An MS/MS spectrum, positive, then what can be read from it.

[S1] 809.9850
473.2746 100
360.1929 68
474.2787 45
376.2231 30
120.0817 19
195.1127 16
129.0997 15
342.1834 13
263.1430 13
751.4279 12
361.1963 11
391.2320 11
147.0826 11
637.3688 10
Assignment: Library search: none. No formula scored well. Observed at 4.7 min.

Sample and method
Organisms in the study include: Staphylococcus aureus, Staphylococcus haemolyticus, Acinetobacter pittii, Pantoea conspicua
Acquired on: maXis
Extract: 50% methanol
Material: bacterial isolate extract
Method: C18 reversed phase, positive mode, maXis Impact
Study: Metabolome vs Metagenome Project
Accession: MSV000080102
